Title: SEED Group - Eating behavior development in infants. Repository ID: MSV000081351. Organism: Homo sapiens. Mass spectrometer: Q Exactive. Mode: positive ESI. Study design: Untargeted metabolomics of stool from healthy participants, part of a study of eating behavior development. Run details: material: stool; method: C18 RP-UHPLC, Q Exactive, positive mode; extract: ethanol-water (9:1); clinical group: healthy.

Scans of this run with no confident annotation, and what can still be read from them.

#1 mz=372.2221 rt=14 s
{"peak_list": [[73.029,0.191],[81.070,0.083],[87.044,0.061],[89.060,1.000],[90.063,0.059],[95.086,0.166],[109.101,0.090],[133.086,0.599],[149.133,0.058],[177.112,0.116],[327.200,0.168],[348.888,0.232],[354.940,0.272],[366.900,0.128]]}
C15H34NO9+; most likely C15H30O9 as [M+NH4]+. No structure assigned. Class: Carboxylic acids and derivatives. This scan alone may not settle the call.
Annotated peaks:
73.029 = C3H5O2+
81.070 = C6H9+
87.044 = C4H7O2+
89.060 = C4H9O2+
95.086 = C7H11+
109.101 = C8H13+
149.133 = C11H17+
177.112 = C8H17O4+
327.200 = C14H31O8+ loss of CH3NO
Structure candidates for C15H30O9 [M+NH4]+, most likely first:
O=COCCOCCOCCOCCOCCOCCOCCO (in silico): 0.20
O=C(O)CCOCCOCCOCCOCCOCCOCCO: 0.05
something else: 0.75

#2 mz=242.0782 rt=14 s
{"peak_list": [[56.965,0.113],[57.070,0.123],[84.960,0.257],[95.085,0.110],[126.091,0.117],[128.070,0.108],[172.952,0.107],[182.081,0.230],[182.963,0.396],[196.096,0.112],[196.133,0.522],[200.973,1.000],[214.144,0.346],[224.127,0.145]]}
By mass alone: 95.085 C7H11+, 57.070 C4H9+.

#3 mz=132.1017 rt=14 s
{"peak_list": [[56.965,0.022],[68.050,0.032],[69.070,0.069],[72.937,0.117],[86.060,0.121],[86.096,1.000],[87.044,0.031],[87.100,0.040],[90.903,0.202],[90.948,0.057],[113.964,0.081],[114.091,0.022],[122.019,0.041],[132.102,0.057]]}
[M+H]+ of C6H13NO2; a weak lead is Leucine, CC(C)CC(N)C(=O)O or something close to it. Class: Carboxylic acids and derivatives.
Annotated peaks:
69.070 = C5H9+ loss of CH5NO2
86.060 = C4H8NO+ loss of C2H6O
86.096 = C5H12N+ loss of CH2O2
132.102 = precursor
Structure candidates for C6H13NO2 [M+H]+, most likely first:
Leucine, CC(C)CC(N)C(=O)O: 0.54
Isoleucine, CCC(C)C(N)C(=O)O: 0.10
something else: 0.36

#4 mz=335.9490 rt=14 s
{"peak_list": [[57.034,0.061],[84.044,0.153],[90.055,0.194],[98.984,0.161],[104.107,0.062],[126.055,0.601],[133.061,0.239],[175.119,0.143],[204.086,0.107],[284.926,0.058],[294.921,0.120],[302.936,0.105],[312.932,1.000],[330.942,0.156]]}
Likely inorganic or metal-containing ion. This scan alone may not settle the call.

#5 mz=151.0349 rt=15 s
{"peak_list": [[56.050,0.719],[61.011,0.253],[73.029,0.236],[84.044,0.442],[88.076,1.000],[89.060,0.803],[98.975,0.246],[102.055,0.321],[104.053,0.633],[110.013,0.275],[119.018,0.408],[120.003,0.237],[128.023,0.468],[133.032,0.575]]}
Probably not a sample metabolite as such: magnesium adduct ion, MgC5H7N2O2+. This scan alone may not settle the call.

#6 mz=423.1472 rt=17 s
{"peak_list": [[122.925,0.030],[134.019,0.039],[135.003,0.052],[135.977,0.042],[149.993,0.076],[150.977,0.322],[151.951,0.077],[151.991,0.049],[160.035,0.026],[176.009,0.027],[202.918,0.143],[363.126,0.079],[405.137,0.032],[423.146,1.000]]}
Best ion formula, uncertain: C15H28NaO12+. Another ion of the same compound would help confirm this.

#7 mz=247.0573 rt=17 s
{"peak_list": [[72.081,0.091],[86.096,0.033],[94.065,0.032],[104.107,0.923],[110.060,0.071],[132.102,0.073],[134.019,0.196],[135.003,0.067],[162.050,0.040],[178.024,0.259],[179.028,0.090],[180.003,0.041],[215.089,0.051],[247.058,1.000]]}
By mass alone: 110.060 C6H8NO+, 72.081 C4H10N+.

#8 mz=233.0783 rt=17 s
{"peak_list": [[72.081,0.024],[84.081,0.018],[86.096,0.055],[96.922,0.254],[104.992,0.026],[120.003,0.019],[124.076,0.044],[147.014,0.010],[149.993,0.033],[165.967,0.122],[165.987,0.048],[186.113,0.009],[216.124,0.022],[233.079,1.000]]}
By mass alone: 124.076 C7H10NO+, 86.096 C5H12N+, 84.081 C5H10N+, 72.081 C4H10N+. Often a marker: 86.096 (leucine or isoleucine immonium); isomers are possible.
